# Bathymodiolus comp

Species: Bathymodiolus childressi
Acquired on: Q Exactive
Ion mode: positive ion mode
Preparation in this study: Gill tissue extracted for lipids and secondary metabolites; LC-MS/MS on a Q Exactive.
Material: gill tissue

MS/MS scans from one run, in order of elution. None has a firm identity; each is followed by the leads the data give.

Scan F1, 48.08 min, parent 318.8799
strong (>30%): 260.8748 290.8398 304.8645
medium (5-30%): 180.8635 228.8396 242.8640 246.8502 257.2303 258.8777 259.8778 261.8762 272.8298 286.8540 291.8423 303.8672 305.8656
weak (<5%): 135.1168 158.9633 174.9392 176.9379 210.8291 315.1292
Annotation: Reads as inorganic or metal-containing ion.

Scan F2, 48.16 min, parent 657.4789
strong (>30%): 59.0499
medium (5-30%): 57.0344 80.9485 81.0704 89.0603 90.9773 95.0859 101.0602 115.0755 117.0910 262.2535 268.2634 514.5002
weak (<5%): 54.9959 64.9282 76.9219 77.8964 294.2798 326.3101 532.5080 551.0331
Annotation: Likely PPG (11), CC(O)COC(C)COC(C)COC(C)COC(C)COC(C)COC(C)COC(C)COC(C)COC(C)COC(C)CO (C33H68O12, [M+H]+).
Structure candidates for C33H68O12 [M+H]+, most likely first: 0.85 PPG (11), CC(O)COC(C)COC(C)COC(C)COC(C)COC(C)COC(C)COC(C)COC(C)COC(C)COC(C)CO | 0.15 none of these
Peak assignments: 57.0344 = C3H5O+ | 59.0499 = C3H7O+ | 81.0704 = C6H9+ | 89.0603 = C4H9O2+ (*COC(C)CO) | 95.0859 = C7H11+ | 101.0602 = C5H9O2+ | 115.0755 = C6H11O2+ | 117.0910 = C6H13O2+

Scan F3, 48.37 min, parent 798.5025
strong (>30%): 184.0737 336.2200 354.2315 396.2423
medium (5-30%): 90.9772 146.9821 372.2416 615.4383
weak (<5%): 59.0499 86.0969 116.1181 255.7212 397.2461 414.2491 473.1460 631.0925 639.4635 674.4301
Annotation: Tentatively the lipid PC 36:7 (C44H74NO8P, [M+Na]+). This ion alone may not settle the call.
Peak assignments: 86.0969 = C5H12N+ | 146.9821 = C2H5NaO4P+

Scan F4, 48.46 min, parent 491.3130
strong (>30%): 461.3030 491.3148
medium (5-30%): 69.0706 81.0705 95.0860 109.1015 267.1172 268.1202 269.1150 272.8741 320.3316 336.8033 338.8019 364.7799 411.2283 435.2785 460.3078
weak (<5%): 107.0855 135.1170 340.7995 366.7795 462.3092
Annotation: Ion C30H44NaO4+, likely [M+Na]+ of C30H44O4; structure open.
Peak assignments: 69.0706 = C5H9+ | 81.0705 = C6H9+ | 95.0860 = C7H11+ | 107.0855 = C8H11+ | 109.1015 = C8H13+ | 135.1170 = C10H15+ | 269.1150 = C15H18NaO3+ | 461.3030 = C29H42NaO3+ | 491.3148 = C30H44NaO4+ precursor

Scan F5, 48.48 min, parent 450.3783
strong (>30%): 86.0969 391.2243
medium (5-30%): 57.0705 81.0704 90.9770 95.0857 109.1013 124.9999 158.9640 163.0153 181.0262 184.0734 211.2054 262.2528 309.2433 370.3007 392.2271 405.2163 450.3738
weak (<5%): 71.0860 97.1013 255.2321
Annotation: By mass alone: 109.1013 C8H13+, 97.1013 C7H13+, 95.0857 C7H11+, 86.0969 C5H12N+, 81.0704 C6H9+, 57.0705 C4H9+. No formula scored well. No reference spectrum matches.

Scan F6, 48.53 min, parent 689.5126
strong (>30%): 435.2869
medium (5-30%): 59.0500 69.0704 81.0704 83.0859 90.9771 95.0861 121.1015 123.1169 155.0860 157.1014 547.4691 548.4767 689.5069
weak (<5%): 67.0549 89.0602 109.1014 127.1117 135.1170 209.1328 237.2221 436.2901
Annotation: By mass alone: 157.1014 C12H13+, 155.0860 C12H11+, 123.1169 C9H15+, 121.1015 C9H13+, 95.0861 C7H11+, 83.0859 C6H11+, 81.0704 C6H9+, 69.0704 C5H9+. No formula scored well. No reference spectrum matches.

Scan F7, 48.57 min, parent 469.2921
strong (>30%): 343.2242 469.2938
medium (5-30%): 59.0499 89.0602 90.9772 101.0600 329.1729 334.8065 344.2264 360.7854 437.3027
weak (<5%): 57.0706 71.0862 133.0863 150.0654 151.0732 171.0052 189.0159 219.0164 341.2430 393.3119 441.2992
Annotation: By mass alone: 101.0600 C5H9O2+, 89.0602 C4H9O2+. No formula scored well. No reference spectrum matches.

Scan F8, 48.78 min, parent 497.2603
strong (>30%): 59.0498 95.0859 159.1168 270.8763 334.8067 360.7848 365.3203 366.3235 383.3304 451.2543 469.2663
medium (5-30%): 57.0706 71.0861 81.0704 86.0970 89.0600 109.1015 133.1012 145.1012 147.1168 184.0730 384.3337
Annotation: Losses from the precursor: CO to 469.2663. By mass alone: 159.1168 C12H15+, 147.1168 C11H15+, 145.1012 C11H13+, 133.1012 C10H13+, 109.1015 C8H13+, 95.0859 C7H11+, 89.0600 C4H9O2+, 86.0970 C5H12N+, 81.0704 C6H9+, 71.0861 C5H11+, 59.0498 C3H7O+. Commonly read as 89.0600 (polyethylene glycol unit), though other structures fit. No formula scored well. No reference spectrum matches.

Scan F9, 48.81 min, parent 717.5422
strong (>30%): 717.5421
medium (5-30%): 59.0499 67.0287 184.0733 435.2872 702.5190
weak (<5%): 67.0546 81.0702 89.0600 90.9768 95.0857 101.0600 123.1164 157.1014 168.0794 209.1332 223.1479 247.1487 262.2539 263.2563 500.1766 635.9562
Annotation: By mass alone: 157.1014 C12H13+, 101.0600 C5H9O2+, 95.0857 C7H11+, 89.0600 C4H9O2+, 81.0702 C6H9+, 67.0546 C5H7+. No formula scored well. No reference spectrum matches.

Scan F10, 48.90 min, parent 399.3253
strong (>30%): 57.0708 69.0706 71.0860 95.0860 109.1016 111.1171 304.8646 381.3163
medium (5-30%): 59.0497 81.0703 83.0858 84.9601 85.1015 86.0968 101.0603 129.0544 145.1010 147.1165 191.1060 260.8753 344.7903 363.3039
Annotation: Losses from the precursor: H2O to 381.3163. By mass alone: 111.1171 C8H15+, 109.1016 C8H13+, 101.0603 C5H9O2+, 95.0860 C7H11+, 86.0968 C5H12N+, 85.1015 C6H13+, 83.0858 C6H11+, 81.0703 C6H9+, 71.0860 C5H11+, 69.0706 C5H9+, 59.0497 C3H7O+. No formula scored well. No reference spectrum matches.

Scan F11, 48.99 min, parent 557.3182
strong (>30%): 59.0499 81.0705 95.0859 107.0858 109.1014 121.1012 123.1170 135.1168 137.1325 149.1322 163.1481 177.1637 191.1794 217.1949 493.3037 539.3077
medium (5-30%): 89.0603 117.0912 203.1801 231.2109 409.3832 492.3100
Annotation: Losses from the precursor: CH2O2 + H2O to 493.3037. By mass alone: 163.1481 C12H19+, 137.1325 C10H17+, 135.1168 C10H15+, 123.1170 C9H15+, 121.1012 C9H13+, 117.0912 C6H13O2+, 109.1014 C8H13+, 107.0858 C8H11+, 95.0859 C7H11+, 89.0603 C4H9O2+, 81.0705 C6H9+. Commonly read as 89.0603 (polyethylene glycol unit), though other structures fit. No formula scored well. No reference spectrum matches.

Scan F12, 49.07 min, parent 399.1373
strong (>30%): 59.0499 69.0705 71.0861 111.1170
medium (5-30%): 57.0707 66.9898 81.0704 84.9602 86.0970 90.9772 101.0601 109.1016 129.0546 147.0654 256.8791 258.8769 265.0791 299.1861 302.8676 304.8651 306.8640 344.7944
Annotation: By mass alone: 147.0654 C6H11O4+, 129.0546 C6H9O3+, 111.1170 C8H15+, 109.1016 C8H13+, 101.0601 C5H9O2+, 86.0970 C5H12N+, 81.0704 C6H9+, 71.0861 C5H11+, 69.0705 C5H9+. Commonly read as 86.0970 (leucine or isoleucine immonium), though other structures fit. No formula scored well. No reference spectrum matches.

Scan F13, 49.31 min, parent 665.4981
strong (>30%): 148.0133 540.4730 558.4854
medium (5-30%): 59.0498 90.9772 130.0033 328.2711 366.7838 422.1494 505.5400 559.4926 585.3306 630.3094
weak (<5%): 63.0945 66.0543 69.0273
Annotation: The ion is C36H71N2NaO5P+. This ion alone may not settle the call.

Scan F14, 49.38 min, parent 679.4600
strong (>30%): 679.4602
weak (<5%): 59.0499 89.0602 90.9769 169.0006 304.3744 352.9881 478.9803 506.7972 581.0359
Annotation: The ion is C33H68NaO12+. This ion alone may not settle the call.

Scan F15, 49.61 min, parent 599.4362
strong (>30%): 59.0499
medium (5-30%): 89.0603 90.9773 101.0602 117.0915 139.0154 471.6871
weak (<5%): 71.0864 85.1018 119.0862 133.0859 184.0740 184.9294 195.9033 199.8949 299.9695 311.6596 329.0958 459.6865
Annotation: [M+H]+ of C30H62O11; a weak lead is CC(O)COC(C)COC(C)COC(C)COC(C)COCC(C)OCC(C)OCC(C)OCC(C)OCC(C)O or something close to it. Class: Organooxygen compounds.
Structure candidates for C30H62O11 [M+H]+, most likely first: 0.30 PPG (10), CC(O)COC(C)COC(C)COC(C)COC(C)COC(C)COC(C)COC(C)COC(C)COC(C)CO | 0.13 CC(O)COC(C)COC(C)COC(C)COC(C)COCC(C)OCC(C)OCC(C)OCC(C)OCC(C)O | 0.57 none of these
Peak assignments: 59.0499 = C3H7O+ | 71.0864 = C5H11+ | 85.1018 = C6H13+ | 89.0603 = C4H9O2+ | 101.0602 = C5H9O2+ | 117.0915 = C6H13O2+ | 119.0862 = C9H11+

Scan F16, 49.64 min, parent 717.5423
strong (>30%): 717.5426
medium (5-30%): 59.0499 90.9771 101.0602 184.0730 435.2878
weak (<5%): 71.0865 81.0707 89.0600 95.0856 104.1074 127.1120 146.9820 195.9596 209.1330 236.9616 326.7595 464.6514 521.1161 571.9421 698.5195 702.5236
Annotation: By mass alone: 127.1120 C8H15O+, 104.1074 C5H14NO+, 101.0602 C5H9O2+, 95.0856 C7H11+, 89.0600 C4H9O2+. Commonly read as 104.1074 (choline), though other structures fit. No formula scored well. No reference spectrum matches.

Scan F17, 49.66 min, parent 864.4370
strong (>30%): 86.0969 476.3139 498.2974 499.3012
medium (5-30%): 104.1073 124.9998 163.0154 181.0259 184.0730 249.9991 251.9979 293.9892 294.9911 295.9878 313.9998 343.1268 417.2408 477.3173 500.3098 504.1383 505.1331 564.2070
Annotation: By mass alone: 104.1073 C5H14NO+, 86.0969 C5H12N+. No formula scored well. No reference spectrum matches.

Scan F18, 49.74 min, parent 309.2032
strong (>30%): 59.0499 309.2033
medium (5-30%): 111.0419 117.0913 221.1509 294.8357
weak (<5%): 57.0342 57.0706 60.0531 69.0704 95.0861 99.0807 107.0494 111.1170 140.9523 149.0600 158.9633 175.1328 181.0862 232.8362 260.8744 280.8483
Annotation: [M+Na]+ of C16H30O4; a weak lead is 2,2,4-Trimethyl-1,3-pentadienol diisobutyrate, CC(C)C(=O)OCC(C)(C)C(OC(=O)C(C)C)C(C)C or something close to it.
Structure candidates for C16H30O4 [M+Na]+, most likely first: 0.30 2,2,4-Trimethyl-1,3-pentadienol diisobutyrate, CC(C)C(=O)OCC(C)(C)C(OC(=O)C(C)C)C(C)C | 0.70 none of these
Peak assignments: 57.0342 = C3H5O+ | 59.0499 = C3H7O+ | 107.0494 = C7H7O+ | 111.0419 = C4H8NaO2+ | 111.1170 = C8H15+ | 117.0913 = C6H13O2+ | 221.1509 = C12H22NaO2+ | 309.2033 = C16H30NaO4+ precursor

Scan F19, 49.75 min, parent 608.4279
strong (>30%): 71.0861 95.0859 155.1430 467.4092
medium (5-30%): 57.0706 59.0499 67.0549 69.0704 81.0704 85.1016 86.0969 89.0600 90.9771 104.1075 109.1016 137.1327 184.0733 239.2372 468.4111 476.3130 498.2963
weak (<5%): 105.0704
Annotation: The ion is C31H63NO8P+. Class: Glycerophospholipids.
Peak assignments: 57.0706 = C4H9+ | 59.0499 = C3H7O+ | 67.0549 = C5H7+ | 69.0704 = C5H9+ | 71.0861 = C5H11+ | 81.0704 = C6H9+ | 85.1016 = C6H13+ | 86.0969 = C5H12N+ | 95.0859 = C7H11+ | 104.1075 = C5H14NO+ | 105.0704 = C8H9+ | 109.1016 = C8H13+ | 137.1327 = C10H17+ | 155.1430 = C10H19O+ | 184.0733 = C5H15NO4P+ | 239.2372 = C16H31O+

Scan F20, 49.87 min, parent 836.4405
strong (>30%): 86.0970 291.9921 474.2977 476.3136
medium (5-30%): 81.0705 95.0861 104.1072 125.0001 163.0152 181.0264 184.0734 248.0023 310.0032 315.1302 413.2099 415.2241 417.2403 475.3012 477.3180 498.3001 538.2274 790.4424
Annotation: By mass alone: 104.1072 C5H14NO+, 95.0861 C7H11+, 86.0970 C5H12N+, 81.0705 C6H9+. No formula scored well. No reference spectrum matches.

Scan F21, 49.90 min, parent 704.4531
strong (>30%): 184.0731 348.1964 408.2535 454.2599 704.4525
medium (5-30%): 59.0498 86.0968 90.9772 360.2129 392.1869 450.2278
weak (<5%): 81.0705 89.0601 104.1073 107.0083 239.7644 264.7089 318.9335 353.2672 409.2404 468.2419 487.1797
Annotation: By mass alone: 104.1073 C5H14NO+, 89.0601 C4H9O2+, 86.0968 C5H12N+, 81.0705 C6H9+, 59.0498 C3H7O+. No formula scored well. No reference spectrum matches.

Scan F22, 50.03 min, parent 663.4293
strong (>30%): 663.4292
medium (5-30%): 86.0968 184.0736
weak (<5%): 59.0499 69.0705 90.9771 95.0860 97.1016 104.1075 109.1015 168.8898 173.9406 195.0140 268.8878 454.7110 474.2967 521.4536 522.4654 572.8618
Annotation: By mass alone: 109.1015 C8H13+, 104.1075 C5H14NO+, 97.1016 C7H13+, 95.0860 C7H11+, 86.0968 C5H12N+, 69.0705 C5H9+. Commonly read as 104.1075 (choline), though other structures fit. No formula scored well. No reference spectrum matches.
